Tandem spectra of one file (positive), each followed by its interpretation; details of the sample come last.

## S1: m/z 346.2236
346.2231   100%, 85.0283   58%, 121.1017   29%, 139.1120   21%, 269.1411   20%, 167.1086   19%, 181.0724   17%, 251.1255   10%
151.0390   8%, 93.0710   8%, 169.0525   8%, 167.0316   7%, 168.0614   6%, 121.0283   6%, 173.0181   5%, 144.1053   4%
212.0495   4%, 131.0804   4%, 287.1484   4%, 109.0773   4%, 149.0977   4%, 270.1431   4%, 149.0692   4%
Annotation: The ion is C17H32NO6+. A better scan would help confirm this. Retention time: 0.7 min.
Peak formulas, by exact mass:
  85.0283 C4H5O2+
  93.0710 C7H9+
  121.0283 C7H5O2+
  121.1017 C9H13+
  139.1120 C9H15O+
  151.0390 C8H7O3+
  287.1484 C14H23O6+
  346.2231 precursor

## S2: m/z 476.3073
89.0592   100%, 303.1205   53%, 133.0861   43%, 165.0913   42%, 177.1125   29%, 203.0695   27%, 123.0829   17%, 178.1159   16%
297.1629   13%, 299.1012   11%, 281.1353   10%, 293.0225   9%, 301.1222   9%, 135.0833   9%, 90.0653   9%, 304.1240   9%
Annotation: Likely decaethylene glycol, OCCOCCOCCOCCOCCOCCOCCOCCOCCOCCO (C20H42O11, [M+NH4]+). Retention time: 3.1 min.
Chance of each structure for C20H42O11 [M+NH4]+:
  decaethylene glycol, OCCOCCOCCOCCOCCOCCOCCOCCOCCOCCO (0.76)
  something else (0.24)
Peak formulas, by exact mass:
  89.0592 C4H9O2+
  133.0861 C6H13O3+
  165.0913 C10H13O2+
  177.1125 C8H17O4+

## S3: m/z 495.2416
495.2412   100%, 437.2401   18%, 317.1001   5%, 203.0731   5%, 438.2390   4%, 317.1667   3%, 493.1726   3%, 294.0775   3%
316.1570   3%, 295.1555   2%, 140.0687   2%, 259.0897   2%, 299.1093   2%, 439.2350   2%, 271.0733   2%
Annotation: Ion formula probably C20H40NaO12+. A better scan would help confirm this. Retention time: 3.2 min.

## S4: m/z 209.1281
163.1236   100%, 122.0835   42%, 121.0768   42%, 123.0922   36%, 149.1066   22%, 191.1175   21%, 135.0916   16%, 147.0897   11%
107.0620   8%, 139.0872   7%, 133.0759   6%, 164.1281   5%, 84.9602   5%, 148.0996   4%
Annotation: Losses from the precursor: H2O to 191.1175, C2H4O2 to 149.1066. Small ions: 163.1236 C10H15N2+, 139.0872 C7H11N2O+, 135.0916 C8H11N2+, 133.0759 C8H9N2+, 123.0922 C7H11N2+, 121.0768 C7H9N2+. No formula scored well. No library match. Retention time: 3.2 min.

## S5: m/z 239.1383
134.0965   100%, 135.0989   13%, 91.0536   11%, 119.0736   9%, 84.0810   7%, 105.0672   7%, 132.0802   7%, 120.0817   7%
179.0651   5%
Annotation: Small ions: 134.0965 C9H12N+, 120.0817 C8H10N+, 84.0810 C5H10N+. No formula scored well. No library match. Retention time: 3.3 min.

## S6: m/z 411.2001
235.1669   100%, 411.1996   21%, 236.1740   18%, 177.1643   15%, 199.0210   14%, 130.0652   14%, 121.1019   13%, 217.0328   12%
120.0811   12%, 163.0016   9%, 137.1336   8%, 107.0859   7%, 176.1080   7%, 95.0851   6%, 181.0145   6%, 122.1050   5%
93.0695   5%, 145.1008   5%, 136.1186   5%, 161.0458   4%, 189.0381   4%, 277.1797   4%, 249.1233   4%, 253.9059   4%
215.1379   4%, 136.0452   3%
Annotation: Losses from the precursor: C6H8O6 to 235.1669. Small ions: 130.0652 C9H8N+, 121.1019 C9H13+, 120.0811 C8H10N+, 107.0859 C8H11+, 95.0851 C7H11+, 93.0695 C7H9+. No formula scored well. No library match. Retention time: 3.5 min.

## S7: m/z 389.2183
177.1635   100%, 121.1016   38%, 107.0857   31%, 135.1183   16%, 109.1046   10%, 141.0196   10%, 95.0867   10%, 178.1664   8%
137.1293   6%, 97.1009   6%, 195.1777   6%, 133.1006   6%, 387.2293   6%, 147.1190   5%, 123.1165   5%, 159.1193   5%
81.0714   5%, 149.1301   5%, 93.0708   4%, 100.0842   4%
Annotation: Ion C19H33O8+, likely [M+H]+ of C19H32O8; structure open. A better scan would help confirm this. Retention time: 3.5 min.
Peak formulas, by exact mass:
  93.0708 C7H9+
  95.0867 C7H11+
  97.1009 C7H13+
  107.0857 C8H11+
  121.1016 C9H13+
  123.1165 C9H15+
  133.1006 C10H13+
  177.1635 C13H21+

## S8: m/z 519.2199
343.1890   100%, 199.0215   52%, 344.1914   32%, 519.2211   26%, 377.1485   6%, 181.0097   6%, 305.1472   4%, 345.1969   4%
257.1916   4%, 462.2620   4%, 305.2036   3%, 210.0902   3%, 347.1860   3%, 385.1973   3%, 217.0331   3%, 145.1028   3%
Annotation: Ion C25H36NaO10+, likely [M+Na]+ of C25H36O10; structure open. This ion alone may not settle the call. Retention time: 3.9 min.
Peak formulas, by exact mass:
  199.0215 C6H8NaO6+
  343.1890 C19H28NaO4+
  519.2211 precursor

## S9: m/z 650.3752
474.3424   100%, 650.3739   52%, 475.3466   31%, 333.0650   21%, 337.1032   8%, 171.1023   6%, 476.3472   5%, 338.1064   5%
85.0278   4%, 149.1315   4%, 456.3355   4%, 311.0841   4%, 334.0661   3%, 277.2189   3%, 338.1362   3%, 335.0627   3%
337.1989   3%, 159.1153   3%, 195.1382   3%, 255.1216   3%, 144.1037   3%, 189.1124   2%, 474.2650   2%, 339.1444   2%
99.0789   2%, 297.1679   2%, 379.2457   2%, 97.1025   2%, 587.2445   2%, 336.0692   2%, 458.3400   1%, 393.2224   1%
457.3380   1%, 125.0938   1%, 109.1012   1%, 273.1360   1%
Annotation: Losses from the precursor: C6H8O6 to 474.3424. Small ions: 171.1023 C9H15O3+. No formula scored well. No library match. Retention time: 3.9 min.

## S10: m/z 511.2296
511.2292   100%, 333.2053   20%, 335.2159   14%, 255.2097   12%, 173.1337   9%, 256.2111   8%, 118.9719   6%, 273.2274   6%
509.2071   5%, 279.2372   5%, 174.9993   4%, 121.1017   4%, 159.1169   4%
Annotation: Small ions: 159.1169 C12H15+, 121.1017 C9H13+. No formula scored well. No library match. Retention time: 4.9 min.

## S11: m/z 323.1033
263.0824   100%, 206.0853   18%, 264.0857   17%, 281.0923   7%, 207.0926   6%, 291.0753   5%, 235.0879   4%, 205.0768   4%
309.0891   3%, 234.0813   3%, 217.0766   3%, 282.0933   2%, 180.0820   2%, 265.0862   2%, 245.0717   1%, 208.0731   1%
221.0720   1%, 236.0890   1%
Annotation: Tentatively COC(=O)c1cc2c([nH]c3ccccc32)c(-c2ccc(CO)o2)n1 (C18H14N2O4, [M+H]+). Retention time: 4.9 min.
Chance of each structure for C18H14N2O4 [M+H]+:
  COC(=O)c1cc2c([nH]c3ccccc32)c(-c2ccc(CO)o2)n1 (0.63)
  something else (0.37)
Peak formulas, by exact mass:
  206.0853 C14H10N2+•
  207.0926 C14H11N2+
  235.0879 C15H11N2O+
  263.0824 C16H11N2O2+
  281.0923 C16H13N2O3+

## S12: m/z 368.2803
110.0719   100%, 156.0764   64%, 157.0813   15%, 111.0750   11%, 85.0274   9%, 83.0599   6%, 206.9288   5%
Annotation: Ion formula probably C21H38NO4+. Likely class: Fatty Acyls. A better scan would help confirm this. Retention time: 5.6 min.

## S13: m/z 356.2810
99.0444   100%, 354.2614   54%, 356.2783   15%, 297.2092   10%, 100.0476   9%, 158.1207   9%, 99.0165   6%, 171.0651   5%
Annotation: Ion formula probably C20H38NO4+. Retention time: 5.7 min.
Peak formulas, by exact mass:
  99.0444 C5H7O2+
  171.0651 C8H11O4+
  356.2783 precursor

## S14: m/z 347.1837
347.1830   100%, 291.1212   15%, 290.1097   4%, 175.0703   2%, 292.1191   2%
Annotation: Ion C18H28NaO5+, likely [M+Na]+ of C18H28O5; structure open. This ion alone may not settle the call. Retention time: 6.3 min.
Peak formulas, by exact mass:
  291.1212 C14H20NaO5+
  347.1830 precursor

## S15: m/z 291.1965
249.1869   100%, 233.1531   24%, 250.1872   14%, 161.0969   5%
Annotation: Ion formula probably C18H27O3+. This spectrum alone may not be enough to confirm it. Retention time: 6.3 min.

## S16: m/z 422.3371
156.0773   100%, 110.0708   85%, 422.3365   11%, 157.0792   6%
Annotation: Likely His-C18:0, CCCCCCCCCCCCCCCCCC(=O)NC(Cc1ncc[nH]1)C(=O)O or a close isomer (C24H43N3O3, [M+H]+). Likely class: Carboxylic acids and derivatives. Retention time: 6.8 min.
Chance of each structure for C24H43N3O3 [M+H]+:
  His-C18:0, CCCCCCCCCCCCCCCCCC(=O)NC(Cc1ncc[nH]1)C(=O)O (0.12)
  3-(1H-imidazol-5-yl)-2-(octadecanoylamino)propanoic acid, CCCCCCCCCCCCCCCCCC(=O)NC(Cc1cnc[nH]1)C(=O)O (0.07)
  something else (0.81)
Peak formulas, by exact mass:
  110.0708 C5H8N3+
  156.0773 C6H10N3O2+
  422.3365 precursor

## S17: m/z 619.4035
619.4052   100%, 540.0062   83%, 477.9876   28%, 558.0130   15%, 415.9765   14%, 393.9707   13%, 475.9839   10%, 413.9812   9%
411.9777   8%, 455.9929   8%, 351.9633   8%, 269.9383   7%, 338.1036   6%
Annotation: Ion formula probably C30H60NaO11+. Some main peaks are unassigned, so the spectrum may be mixed. Retention time: 7.0 min.

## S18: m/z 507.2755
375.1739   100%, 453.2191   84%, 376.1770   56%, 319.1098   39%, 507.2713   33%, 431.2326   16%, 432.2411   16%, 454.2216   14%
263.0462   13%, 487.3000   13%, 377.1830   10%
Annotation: Ion formula probably C29H40NaO6+. This ion alone may not settle the call. Retention time: 7.7 min.

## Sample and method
Species: Homo sapiens
Instrument: maXis
Method: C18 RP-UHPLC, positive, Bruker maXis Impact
Treatment: before probiotic supplement
Clinical group: pregnant
Material: urine
Title: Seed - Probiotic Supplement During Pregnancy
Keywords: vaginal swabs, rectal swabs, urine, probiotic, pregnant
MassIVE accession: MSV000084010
